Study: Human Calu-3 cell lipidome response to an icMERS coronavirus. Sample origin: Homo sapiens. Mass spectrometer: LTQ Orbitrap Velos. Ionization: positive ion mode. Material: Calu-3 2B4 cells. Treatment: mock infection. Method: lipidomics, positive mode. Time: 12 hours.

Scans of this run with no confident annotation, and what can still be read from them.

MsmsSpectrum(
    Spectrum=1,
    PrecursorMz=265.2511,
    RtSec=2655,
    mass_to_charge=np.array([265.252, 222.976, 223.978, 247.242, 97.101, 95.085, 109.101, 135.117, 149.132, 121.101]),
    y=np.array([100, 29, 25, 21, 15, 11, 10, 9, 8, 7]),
    assignment=["precursor", "", "", "C18H31+ loss of H2O", "C7H13+ loss of C11H20O", "C7H11+ loss of C11H22O", "C8H13+ loss of C10H20O", "C10H15+ loss of C8H18O", "C11H17+ loss of C7H16O", "C9H13+ loss of C9H20O"]
)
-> Composition C18H33O+; not identified further. Likely class: Fatty Acyls. Estimated probability 1.00.

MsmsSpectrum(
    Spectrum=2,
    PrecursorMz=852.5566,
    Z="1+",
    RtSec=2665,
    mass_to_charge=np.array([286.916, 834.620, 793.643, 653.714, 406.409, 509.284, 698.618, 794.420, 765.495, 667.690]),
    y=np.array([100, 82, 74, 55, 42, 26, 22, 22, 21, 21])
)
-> Tentative composition C43H83NO13P+. Another ion of the same compound would help confirm this. Some main peaks are unassigned, so the spectrum may be mixed.

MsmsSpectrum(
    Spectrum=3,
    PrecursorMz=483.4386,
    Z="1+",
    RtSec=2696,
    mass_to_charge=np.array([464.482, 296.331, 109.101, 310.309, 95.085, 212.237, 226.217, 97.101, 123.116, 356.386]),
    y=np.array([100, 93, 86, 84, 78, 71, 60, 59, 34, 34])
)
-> Tentative composition C30H59O4+. This scan alone may not settle the call.

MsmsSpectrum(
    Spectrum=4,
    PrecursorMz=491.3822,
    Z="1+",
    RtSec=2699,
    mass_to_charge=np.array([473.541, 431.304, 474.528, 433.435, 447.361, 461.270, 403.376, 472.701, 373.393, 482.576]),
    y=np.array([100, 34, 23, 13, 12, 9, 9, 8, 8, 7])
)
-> Tentative composition C29H51N2O4+. This scan alone may not settle the call.

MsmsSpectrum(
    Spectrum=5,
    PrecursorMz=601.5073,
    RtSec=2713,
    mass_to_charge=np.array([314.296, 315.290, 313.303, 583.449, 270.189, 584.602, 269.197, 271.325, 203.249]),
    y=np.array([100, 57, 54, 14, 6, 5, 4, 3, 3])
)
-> Tentative composition C39H67O4+. What was isolated is the M+2 isotope of that ion.

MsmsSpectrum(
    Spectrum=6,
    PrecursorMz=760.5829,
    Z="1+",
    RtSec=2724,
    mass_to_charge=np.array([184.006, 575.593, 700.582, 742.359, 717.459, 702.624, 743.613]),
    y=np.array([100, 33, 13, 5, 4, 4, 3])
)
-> Tentative composition C42H83NO8P+. This scan alone may not settle the call. Estimated probability 0.73.

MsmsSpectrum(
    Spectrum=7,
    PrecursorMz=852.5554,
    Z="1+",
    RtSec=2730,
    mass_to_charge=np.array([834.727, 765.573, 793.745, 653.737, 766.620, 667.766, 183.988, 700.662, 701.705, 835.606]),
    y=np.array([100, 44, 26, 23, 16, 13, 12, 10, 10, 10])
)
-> Tentative composition C43H83NO13P+. Some main peaks are unassigned, so the spectrum may be mixed.

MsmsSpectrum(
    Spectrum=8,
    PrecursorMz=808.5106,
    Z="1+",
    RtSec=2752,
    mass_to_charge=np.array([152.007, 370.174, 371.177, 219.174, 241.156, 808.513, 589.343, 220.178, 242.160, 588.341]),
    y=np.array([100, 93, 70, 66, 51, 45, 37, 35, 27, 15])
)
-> Tentative composition C48H69N3NaO6+. What was isolated is the M+2 isotope of that ion. Estimated probability 0.51.

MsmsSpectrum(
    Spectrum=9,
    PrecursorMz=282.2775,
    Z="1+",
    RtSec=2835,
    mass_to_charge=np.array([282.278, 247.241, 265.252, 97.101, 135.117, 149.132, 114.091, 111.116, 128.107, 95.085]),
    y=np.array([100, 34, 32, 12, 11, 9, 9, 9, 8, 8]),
    assignment=["precursor", "C18H31+ loss of H2O + NH3", "C18H33O+ loss of NH3", "C7H13+ loss of C11H23NO", "C10H15+ loss of C8H21NO", "C11H17+ loss of C7H19NO", "C6H12NO+ loss of C12H24", "C8H15+ loss of C10H21NO", "C7H14NO+ loss of C11H22", "C7H11+ loss of C11H25NO"]
)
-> Tentatively the lipid FA 18:1 amide (C18H35NO, [M+H]+). Estimated probability 0.61.

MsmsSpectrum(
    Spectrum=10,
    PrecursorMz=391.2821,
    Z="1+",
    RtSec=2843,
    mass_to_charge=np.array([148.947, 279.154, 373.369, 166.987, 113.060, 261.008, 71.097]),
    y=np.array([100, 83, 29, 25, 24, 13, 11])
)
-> Tentative composition C24H39O4+. Some main peaks are unassigned, so the spectrum may be mixed.

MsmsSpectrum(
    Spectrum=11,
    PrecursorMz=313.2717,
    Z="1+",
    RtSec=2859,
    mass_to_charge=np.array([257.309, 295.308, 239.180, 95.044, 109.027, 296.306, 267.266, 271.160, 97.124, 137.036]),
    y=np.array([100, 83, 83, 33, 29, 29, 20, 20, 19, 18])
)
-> Composition C19H37O3+; not identified further. This scan alone may not settle the call.

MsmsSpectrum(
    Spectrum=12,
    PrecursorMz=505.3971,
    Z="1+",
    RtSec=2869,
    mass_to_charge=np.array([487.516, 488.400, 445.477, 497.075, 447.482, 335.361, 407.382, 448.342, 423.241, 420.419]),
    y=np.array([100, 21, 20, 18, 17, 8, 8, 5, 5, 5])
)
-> Tentative composition C30H53N2O4+. This scan alone may not settle the call.

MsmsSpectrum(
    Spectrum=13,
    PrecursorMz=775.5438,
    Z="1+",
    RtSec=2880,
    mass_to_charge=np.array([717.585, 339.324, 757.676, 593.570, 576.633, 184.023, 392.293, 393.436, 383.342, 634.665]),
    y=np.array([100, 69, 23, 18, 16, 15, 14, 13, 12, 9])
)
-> Tentative composition C42H80O10P+. This scan alone may not settle the call. Some main peaks are unassigned, so the spectrum may be mixed.

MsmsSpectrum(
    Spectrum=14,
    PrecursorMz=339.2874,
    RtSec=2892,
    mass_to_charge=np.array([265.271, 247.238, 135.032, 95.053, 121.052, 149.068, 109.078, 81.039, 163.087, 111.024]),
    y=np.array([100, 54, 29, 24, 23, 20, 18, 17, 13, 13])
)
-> Composition C21H39O3+; not identified further. This scan alone may not settle the call. Some main peaks are unassigned, so the spectrum may be mixed.

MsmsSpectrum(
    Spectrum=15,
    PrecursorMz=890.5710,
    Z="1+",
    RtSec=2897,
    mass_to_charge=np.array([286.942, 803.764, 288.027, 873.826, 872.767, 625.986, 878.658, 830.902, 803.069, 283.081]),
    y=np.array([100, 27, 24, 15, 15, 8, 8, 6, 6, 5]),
    assignment=["C5H4O12P+", "", "", "", "", "", "", "", "", "C13H15O7+"]
)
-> Tentative composition C46H85NO13P+. Estimated probability 0.53.
